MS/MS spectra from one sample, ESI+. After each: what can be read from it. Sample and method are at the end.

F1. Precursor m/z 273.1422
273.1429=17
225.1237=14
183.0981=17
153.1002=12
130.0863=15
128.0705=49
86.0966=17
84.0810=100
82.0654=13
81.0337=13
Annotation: Ion formula probably C10H22N2NaO5+. Another ion of the same compound would help confirm this. Retention 14 s.
Assigned peaks: 273.1429 precursor | 183.0981 C5H15N2O5+ loss of C5H7Na | 153.1002 C6H14N2NaO+ | 130.0863 C6H12NO2+ | 128.0705 C6H10NO2+ | 86.0966 C5H12N+ | 84.0810 C5H10N+ | 82.0654 C5H8N+ | 81.0337 C5H5O+

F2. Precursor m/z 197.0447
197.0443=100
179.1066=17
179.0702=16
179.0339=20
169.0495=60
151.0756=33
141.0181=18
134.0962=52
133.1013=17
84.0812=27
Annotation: Mass differences fit H2O to 179.0339, CO to 169.0495. Small ions: 169.0495 C8H9O4+, 141.0181 C6H5O4+. Retention 83 s.

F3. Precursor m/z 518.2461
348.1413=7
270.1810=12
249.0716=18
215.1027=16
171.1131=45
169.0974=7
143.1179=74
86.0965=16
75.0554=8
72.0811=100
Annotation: Candidate ion formulas, none certain: C21H36N5O10+, score 0.16. Small ions: 171.1131 C8H15N2O2+, 169.0974 C8H13N2O2+, 143.1179 C7H15N2O+, 86.0965 C5H12N+, 75.0554 C2H7N2O+, 72.0811 C4H10N+. Retention 90 s.

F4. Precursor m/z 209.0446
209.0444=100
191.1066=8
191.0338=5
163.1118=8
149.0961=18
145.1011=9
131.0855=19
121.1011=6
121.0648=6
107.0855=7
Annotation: Ion formula probably C10H9O5+. Retention 139 s.

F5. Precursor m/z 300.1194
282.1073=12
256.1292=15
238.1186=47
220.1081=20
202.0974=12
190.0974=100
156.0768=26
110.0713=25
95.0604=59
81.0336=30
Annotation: Likely formula C12H17N3O6 ([M+H]+, ion C12H18N3O6+). Likely class: Carboxylic acids and derivatives. Retention 24 s.
Assigned peaks: 256.1292 C11H18N3O4+ loss of CO2 | 238.1186 C11H16N3O3+ loss of CH2O3 | 220.1081 C11H14N3O2+ loss of CH4O4 | 202.0974 C11H12N3O+ loss of CH6O5 | 190.0974 C10H12N3O+ | 156.0768 C6H10N3O2+ | 110.0713 C5H8N3+ | 95.0604 C5H7N2+ | 81.0336 C5H5O+
Candidates, with the chance of each: O=C(O)CCCC(NC(Cc1cnc[nH]1)C(=O)O)C(=O)O as [M+H]+ 8% | <small>D</small>-Fructose-<small>L</small>-histidine, O=C(O)C(Cc1cnc[nH]1)NCC(=O)C(O)C(O)C(O)CO as [M+H-H2O]+ 5% | none of these 87%

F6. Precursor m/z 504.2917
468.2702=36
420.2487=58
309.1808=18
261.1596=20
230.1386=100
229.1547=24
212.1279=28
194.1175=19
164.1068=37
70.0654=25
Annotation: Ion formula probably C23H42N3O9+. Retention 162 s.
Assigned peaks: 468.2702 C23H38N3O7+ loss of 2 H2O | 420.2487 C22H34N3O5+ loss of CH8O4 | 309.1808 C16H25N2O4+ | 261.1596 C15H21N2O2+ | 230.1386 C11H20NO4+ | 229.1547 C11H21N2O3+ | 212.1279 C11H18NO3+ | 194.1175 C11H16NO2+ | 164.1068 C10H14NO+ | 70.0654 C4H8N+

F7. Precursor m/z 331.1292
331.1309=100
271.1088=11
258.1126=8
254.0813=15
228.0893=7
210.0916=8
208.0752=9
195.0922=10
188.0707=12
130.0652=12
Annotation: Candidate ion formulas, none certain: C17H19N2O5+, score 0.89. The first would be C17H18N2O5 as [M+H]+. Under C17H19N2O5+: main product ions: 258.1126 C15H16NO3+, 254.0813 C15H12NO3+, 210.0916 C14H12NO+, 208.0752 C14H10NO+, 195.0922 C13H11N2+, 188.0707 C11H10NO2+, 130.0652 C9H8N+. Mass differences fit C2H4O2 to 271.1088. Retention 60 s.

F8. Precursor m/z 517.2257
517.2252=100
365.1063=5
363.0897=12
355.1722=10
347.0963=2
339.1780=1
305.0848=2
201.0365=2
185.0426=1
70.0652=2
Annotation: Mass differences fit C6H10O5 to 355.1722. Small ions: 70.0652 C4H8N+. Retention 162 s.

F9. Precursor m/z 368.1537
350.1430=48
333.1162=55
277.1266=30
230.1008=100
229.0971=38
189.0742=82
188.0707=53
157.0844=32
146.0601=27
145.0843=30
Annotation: Mass differences fit H2O to 350.1430, H2O + NH3 to 333.1162. Retention 54 s.

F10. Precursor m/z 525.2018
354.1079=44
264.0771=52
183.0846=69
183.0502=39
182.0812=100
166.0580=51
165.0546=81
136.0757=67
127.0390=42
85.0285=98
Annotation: Small ions: 136.0757 C8H10NO+, 127.0390 C6H7O3+, 85.0285 C4H5O2+. Retention 25 s.

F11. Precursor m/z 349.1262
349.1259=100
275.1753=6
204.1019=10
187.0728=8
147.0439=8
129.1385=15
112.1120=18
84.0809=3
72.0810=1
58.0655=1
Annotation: Candidate ion formulas, none certain: C14H17N6O5+, score 0.11. Mass differences fit C6H10O5 to 187.0728. Small ions: 129.1385 C7H17N2+, 112.1120 C7H14N+, 84.0809 C5H10N+, 72.0810 C4H10N+, 58.0655 C3H8N+. Retention 160 s.

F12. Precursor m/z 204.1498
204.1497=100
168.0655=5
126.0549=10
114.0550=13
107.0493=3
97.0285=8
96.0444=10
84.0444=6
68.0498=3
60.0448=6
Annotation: Small ions: 68.0498 C4H6N+. Retention 96 s.

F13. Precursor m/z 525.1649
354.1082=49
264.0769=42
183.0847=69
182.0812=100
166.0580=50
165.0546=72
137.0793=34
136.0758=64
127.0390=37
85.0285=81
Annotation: Candidate ion formulas, none certain: C22H29N4O9S+, score 0.13. Small ions: 136.0758 C8H10NO+, 127.0390 C6H7O3+, 85.0285 C4H5O2+. Retention 22 s.

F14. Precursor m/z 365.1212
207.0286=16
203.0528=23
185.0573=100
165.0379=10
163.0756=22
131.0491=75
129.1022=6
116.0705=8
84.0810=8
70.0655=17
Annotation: Mass differences fit C6H12O6 to 185.0573. Small ions: 129.1022 C6H13N2O+, 116.0705 C5H10NO2+, 84.0810 C5H10N+, 70.0655 C4H8N+. Retention 144 s.

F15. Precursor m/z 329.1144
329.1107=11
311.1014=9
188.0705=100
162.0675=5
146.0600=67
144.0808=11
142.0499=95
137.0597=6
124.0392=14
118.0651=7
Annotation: Small ions: 144.0808 C10H10N+, 142.0499 C6H8NO3+, 137.0597 C8H9O2+, 124.0392 C6H6NO2+, 118.0651 C8H8N+. Retention 159 s.

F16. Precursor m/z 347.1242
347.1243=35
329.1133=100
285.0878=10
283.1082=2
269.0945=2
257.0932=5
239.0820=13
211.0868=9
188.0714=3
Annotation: Likely formula C17H18N2O6 ([M+H]+, ion C17H19N2O6+). Retention 91 s.
Assigned peaks: 347.1243 precursor | 329.1133 C17H17N2O5+ loss of H2O | 285.0878 C15H13N2O4+ loss of C2H6O2 | 239.0820 C14H11N2O2+ | 211.0868 C13H11N2O+

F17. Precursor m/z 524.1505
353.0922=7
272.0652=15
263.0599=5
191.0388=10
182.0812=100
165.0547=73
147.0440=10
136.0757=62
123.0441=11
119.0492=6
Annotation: Small ions: 136.0757 C8H10NO+, 123.0441 C7H7O2+. Retention 26 s.

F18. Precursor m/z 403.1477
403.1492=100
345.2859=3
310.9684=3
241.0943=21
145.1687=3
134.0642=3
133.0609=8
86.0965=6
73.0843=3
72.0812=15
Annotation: Candidate ion formulas, none certain: C18H24N2NaO7+, score 0.16; C13H28N2O10P+, score 0.13. Mass differences fit C6H10O5 to 241.0943. Small ions: 86.0965 C5H12N+, 72.0812 C4H10N+. Retention 51 s.

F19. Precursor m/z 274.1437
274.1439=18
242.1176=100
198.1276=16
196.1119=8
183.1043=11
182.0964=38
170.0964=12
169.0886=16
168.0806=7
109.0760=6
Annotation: [M+H]+ of C16H19NO3, probably beta-ERYTHROIDINE, COC1C=CC2=CCN3CCC4=C(CC(=O)OC4)C23C1. Retention 37 s.
Assigned peaks: 274.1439 precursor | 242.1176 C15H16NO2+ loss of CH4O | 198.1276 C14H16N+ loss of C2H4O3 | 196.1119 C14H14N+ loss of C2H6O3 | 183.1043 C13H13N+• | 182.0964 C13H12N+ loss of C3H8O3 | 170.0964 C12H12N+ | 169.0886 C12H11N+• | 168.0806 C12H10N+
Candidates for C16H19NO3 [M+H]+, with the chance of each: beta-ERYTHROIDINE, COC1C=CC2=CCN3CCC4=C(CC(=O)OC4)C23C1 70% | none of these 30%

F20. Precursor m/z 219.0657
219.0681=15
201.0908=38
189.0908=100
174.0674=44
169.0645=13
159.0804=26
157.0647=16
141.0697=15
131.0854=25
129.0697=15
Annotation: Ion formula probably C12H11O4+. This spectrum alone may not be enough to confirm it. Retention 190 s.

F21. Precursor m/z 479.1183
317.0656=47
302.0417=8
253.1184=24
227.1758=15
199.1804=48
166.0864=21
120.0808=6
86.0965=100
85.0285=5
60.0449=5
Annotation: Mass differences fit C6H10O5 to 317.0656. Small ions: 166.0864 C9H12NO2+, 120.0808 C8H10N+, 86.0965 C5H12N+, 60.0449 C2H6NO+. Retention 195 s.

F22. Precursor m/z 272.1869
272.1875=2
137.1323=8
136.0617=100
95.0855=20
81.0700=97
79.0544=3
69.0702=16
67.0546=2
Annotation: Ion formula probably C15H22N5+. Retention 228 s.
Assigned peaks: 272.1875 precursor | 137.1323 C10H17+ | 136.0617 C5H6N5+ | 95.0855 C7H11+ | 81.0700 C6H9+ | 69.0702 C5H9+

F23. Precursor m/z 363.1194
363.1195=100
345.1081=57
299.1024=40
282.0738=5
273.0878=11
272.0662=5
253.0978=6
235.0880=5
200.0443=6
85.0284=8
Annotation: Mass differences fit H2O to 345.1081, CH2O2 + H2O to 299.1024. Small ions: 85.0284 C4H5O2+. Retention 44 s.

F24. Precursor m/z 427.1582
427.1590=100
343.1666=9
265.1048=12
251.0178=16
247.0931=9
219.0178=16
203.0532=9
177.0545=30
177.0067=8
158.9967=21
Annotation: Mass differences fit C6H10O5 to 265.1048. Retention 61 s.

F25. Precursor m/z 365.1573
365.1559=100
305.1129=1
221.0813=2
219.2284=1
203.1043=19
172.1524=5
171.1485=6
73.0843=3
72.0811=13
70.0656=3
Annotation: Mass differences fit C6H10O5 to 203.1043. Small ions: 72.0811 C4H10N+, 70.0656 C4H8N+. Retention 170 s.

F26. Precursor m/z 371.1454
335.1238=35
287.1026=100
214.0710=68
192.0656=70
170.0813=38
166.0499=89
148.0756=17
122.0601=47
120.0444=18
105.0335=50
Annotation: Candidate ion formulas, none certain: C16H23N2O8+, score 0.35. Mass differences fit 2 H2O to 335.1238. Small ions: 170.0813 C8H12NO3+, 122.0601 C7H8NO+. Retention 35 s.

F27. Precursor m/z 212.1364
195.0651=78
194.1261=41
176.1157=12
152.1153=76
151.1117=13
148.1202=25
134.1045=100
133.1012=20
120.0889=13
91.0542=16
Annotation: Ion formula C12H19O3+; adduct and structure open. What was isolated is the M+1 isotope of that ion. Retention 167 s.

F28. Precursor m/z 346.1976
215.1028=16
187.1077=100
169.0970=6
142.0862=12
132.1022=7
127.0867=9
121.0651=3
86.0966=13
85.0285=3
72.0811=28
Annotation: Tentatively Asp-Val-Leu, CC(C)CC(NC(=O)C(NC(=O)C(N)CC(=O)O)C(C)C)C(=O)O or a related isomer (C15H27N3O6, [M+H]+). Likely class: Polypeptides. Retention 138 s.
Assigned peaks: 215.1028 C9H15N2O4+ | 187.1077 C8H15N2O3+ | 169.0970 C8H13N2O2+ | 142.0862 C7H12NO2+ | 132.1022 C6H14NO2+ | 127.0867 C6H11N2O+ | 86.0966 C5H12N+ | 72.0811 C4H10N+
Candidates for C15H27N3O6 [M+H]+, with the chance of each: Asp-Val-Leu, CC(C)CC(NC(=O)C(NC(=O)C(N)CC(=O)O)C(C)C)C(=O)O 29% | Asp-Val-Ile, CCC(C)C(NC(=O)C(NC(=O)C(N)CC(=O)O)C(C)C)C(=O)O 12% | none of these 59%

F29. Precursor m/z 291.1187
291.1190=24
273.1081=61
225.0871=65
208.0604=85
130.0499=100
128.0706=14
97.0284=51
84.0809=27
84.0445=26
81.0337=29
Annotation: Likely formula C11H18N2O7 ([M+H]+, ion C11H19N2O7+). Retention 20 s.
Assigned peaks: 291.1190 precursor | 273.1081 C11H17N2O6+ loss of H2O | 225.0871 C10H13N2O4+ loss of CH6O3 | 208.0604 C10H10NO4+ loss of CH9NO3 | 130.0499 C5H8NO3+ | 128.0706 C6H10NO2+ | 97.0284 C5H5O2+ | 84.0809 C5H10N+ | 84.0445 C4H6NO+ | 81.0337 C5H5O+
Candidates, with the chance of each: Chrysopine, NC(=O)CCC1NCC2(OCC(O)C(O)C2O)OC1=O as [M+H]+ 25% | NC(=O)CCC(NCC(=O)C(O)C(O)C(O)CO)C(=O)O as [M+H-H2O]+ 21% | none of these 54%

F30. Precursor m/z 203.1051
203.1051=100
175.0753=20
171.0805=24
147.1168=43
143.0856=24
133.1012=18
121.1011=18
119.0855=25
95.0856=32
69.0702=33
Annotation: Small ions: 147.1168 C11H15+, 143.0856 C11H11+, 133.1012 C10H13+, 121.1011 C9H13+, 119.0855 C9H11+, 95.0856 C7H11+, 69.0702 C5H9+. Retention 189 s.

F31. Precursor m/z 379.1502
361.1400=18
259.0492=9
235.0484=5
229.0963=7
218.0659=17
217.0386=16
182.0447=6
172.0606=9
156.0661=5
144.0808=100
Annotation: Likely formula C18H22N2O7 ([M+H]+, ion C18H23N2O7+). Retention 109 s.
Assigned peaks: 361.1400 C18H21N2O6+ loss of H2O | 229.0963 C13H13N2O2+ | 218.0659 C8H12NO6+ | 182.0447 C8H8NO4+ | 172.0606 C7H10NO4+ | 156.0661 C7H10NO3+ | 144.0808 C10H10N+

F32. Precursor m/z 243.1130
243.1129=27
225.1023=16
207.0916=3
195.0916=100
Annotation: [M+H]+ of C14H14N2O2; best candidate, uncertain: Fusarindole C, OCCC(O)c1nccc2c1[nH]c1ccccc12. Retention 154 s.
Assigned peaks: 243.1129 precursor | 225.1023 C14H13N2O+ loss of H2O | 195.0916 C13H11N2+ loss of CH4O2
Candidates for C14H14N2O2 [M+H]+, with the chance of each: Fusarindole C, OCCC(O)c1nccc2c1[nH]c1ccccc12 67% | none of these 33%

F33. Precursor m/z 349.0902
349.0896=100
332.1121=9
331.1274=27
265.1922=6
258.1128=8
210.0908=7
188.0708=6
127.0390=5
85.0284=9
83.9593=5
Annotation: Small ions: 127.0390 C6H7O3+, 85.0284 C4H5O2+. Retention 104 s.

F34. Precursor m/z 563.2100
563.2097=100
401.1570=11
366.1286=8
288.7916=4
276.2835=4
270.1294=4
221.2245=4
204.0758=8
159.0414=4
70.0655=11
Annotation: Mass differences fit C6H10O5 to 401.1570. Small ions: 70.0655 C4H8N+. Retention 168 s.

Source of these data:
Source given for the study: environmental samples
Mass spectrometer: Q Exactive
Sample: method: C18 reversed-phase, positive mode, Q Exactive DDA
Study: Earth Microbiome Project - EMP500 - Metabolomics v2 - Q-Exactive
